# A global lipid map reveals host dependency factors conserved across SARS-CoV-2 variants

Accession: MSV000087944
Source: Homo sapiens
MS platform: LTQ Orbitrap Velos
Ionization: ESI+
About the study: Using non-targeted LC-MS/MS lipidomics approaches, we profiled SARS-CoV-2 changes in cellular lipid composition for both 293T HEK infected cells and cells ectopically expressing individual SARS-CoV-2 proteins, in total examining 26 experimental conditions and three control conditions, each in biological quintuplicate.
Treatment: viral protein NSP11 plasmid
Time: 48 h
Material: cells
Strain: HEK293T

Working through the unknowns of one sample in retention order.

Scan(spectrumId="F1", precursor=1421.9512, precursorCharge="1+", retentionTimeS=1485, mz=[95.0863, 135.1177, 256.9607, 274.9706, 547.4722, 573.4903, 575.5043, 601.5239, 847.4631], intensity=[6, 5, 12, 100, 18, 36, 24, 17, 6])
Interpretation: Tentatively the lipid CL 68:5 (C77H140O17P2, [M+Na]+). Another ion of the same compound would help confirm this.
Assigned peaks: 95.0863 = C7H11+; 135.1177 = C10H15+; 256.9607 = C3H8NaO8P2+; 274.9706 = C3H10NaO9P2+

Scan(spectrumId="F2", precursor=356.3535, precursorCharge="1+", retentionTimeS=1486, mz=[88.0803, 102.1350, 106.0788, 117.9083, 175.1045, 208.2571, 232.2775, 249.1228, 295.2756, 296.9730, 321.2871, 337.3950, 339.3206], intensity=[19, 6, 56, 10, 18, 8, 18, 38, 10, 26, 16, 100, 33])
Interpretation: Tentative composition C22H46NO2+.

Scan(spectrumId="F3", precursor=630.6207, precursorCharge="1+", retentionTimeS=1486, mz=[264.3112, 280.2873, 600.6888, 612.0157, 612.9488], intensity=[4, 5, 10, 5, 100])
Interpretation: Ion formula C42H80NO2+; adduct and structure open. This scan alone may not settle the call. Much of the strong signal is not assigned to this ion.

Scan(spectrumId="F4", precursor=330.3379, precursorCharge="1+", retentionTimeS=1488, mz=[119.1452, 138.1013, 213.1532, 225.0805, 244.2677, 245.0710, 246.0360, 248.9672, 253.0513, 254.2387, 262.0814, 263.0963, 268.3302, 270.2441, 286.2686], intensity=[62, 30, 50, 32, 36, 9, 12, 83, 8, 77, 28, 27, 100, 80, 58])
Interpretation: Tentative composition C20H44NO2+. Much of the strong signal is not assigned to this ion.

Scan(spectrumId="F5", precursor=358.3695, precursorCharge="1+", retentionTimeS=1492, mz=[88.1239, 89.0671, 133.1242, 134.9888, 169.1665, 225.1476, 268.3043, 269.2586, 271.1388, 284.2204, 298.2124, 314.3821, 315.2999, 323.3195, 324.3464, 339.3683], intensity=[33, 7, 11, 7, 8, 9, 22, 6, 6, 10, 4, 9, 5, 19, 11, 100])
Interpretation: Tentative composition C22H48NO2+.

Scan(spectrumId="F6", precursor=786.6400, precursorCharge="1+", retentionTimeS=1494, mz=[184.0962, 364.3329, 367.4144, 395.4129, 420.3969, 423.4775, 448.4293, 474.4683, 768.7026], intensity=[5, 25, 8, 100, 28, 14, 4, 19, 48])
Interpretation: Tentative composition C45H89NO7P+. This scan alone may not settle the call.
Assigned peaks: 474.4683 = C32H60NO+

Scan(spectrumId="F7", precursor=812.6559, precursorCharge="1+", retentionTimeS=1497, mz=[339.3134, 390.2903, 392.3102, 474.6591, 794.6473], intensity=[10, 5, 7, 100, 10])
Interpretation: Tentative composition C47H91NO7P+.

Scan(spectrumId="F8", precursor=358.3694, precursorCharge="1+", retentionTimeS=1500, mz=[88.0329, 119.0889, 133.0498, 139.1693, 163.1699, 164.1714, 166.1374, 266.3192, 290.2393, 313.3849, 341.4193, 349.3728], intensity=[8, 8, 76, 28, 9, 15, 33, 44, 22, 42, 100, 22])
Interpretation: Tentative composition C22H48NO2+.

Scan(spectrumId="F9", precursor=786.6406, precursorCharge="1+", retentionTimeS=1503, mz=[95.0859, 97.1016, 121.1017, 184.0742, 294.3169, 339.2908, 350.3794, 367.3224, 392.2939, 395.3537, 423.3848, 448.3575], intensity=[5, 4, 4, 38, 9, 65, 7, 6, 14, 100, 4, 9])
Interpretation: Tentatively the lipid PE O-40:2 (C45H88NO7P, [M+H]+).
Assigned peaks: 95.0859 = C7H11+; 97.1016 = C7H13+; 121.1017 = C9H13+; 184.0742 = C5H15NO4P+; 294.3169 = C20H40N+; 339.2908 = C21H39O3+; 350.3794 = C24H48N+; 367.3224 = C23H43O3+; 392.2939 = C20H43NO4P+; 395.3537 = C25H47O3+; 423.3848 = C27H51O3+; 448.3575 = C24H51NO4P+

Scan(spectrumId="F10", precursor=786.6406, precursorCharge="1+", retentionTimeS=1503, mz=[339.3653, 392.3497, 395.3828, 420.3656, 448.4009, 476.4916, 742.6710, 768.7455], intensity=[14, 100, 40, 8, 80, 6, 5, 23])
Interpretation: Ion formula C45H89NO7P+; adduct and structure open. This scan alone may not settle the call.

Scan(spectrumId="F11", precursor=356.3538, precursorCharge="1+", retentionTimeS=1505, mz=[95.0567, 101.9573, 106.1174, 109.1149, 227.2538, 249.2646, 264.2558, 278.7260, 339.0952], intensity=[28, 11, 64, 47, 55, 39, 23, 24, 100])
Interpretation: Tentative composition C22H46NO2+. Much of the strong signal is not assigned to this ion.

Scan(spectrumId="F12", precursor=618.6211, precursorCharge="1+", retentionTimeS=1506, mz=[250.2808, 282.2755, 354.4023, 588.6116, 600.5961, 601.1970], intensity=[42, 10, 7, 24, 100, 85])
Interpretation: Tentative composition C41H80NO2+. This scan alone may not settle the call. Much of the strong signal is not assigned to this ion.

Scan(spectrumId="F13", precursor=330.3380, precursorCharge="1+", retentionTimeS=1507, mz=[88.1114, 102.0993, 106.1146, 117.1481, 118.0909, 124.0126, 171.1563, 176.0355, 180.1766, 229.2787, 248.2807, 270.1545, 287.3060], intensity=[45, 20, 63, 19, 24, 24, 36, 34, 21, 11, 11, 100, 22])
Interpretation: Tentative composition C20H44NO2+. Much of the strong signal is not assigned to this ion.

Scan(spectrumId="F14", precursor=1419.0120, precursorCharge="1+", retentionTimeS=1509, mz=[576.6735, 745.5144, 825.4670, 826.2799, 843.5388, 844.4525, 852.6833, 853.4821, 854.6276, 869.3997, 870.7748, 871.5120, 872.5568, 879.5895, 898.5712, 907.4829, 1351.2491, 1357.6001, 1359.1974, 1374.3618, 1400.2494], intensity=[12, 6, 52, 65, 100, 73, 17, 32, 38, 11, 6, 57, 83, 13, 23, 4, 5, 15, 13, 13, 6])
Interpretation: Tentative composition C77H146NO17P2+. Much of the strong signal is not assigned to this ion.

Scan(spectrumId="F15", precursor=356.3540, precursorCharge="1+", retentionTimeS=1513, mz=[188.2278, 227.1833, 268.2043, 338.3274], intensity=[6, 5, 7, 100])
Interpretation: Tentative composition C22H46NO2+. Much of the strong signal is not assigned to this ion.

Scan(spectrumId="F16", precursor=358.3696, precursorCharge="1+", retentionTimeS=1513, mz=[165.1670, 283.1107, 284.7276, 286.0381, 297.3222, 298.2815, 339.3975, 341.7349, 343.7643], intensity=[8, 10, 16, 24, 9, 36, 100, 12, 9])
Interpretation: Tentative composition C22H48NO2+. Much of the strong signal is not assigned to this ion.

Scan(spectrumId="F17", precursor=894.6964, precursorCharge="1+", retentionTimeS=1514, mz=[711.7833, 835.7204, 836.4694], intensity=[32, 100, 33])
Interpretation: Tentative composition C50H98NNaO8P+. Another ion of the same compound would help confirm this.

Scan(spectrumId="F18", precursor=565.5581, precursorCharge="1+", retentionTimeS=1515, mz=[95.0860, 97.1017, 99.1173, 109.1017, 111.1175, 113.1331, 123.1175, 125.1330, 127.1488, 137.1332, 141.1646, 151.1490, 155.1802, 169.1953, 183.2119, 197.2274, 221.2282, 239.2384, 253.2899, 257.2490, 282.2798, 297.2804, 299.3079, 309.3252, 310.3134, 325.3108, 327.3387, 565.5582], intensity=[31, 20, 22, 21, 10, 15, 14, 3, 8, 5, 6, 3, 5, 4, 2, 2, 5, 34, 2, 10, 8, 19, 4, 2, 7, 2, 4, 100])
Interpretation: Ranked ion formulas (unconfirmed): C37H73O3+ (80% of fragment height). The first would be C37H72O3 as [M+H]+. Under C37H73O3+: fragment formulas: 325.3108 C21H41O2+, 297.2804 C19H37O2+, 257.2490 C16H33O2+, 253.2899 C18H37+, 239.2384 C16H31O+, 221.2282 C16H29+, 197.2274 C14H29+, 183.2119 C13H27+, 169.1953 C12H25+, 155.1802 C11H23+, 151.1490 C11H19+, 141.1646 C10H21+, 137.1332 C10H17+, 127.1488 C9H19+, 125.1330 C9H17+, 123.1175 C9H15+, 113.1331 C8H17+, 111.1175 C8H15+, 109.1017 C8H13+, 99.1173 C7H15+, 97.1017 C7H13+, 95.0860 C7H11+.

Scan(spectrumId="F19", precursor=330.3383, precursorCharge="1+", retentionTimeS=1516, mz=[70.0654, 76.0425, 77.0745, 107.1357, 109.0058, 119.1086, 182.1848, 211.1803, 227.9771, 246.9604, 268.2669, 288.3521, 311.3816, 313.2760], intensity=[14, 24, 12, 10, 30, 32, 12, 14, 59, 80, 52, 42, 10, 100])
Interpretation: Tentative composition C20H44NO2+. Much of the strong signal is not assigned to this ion.
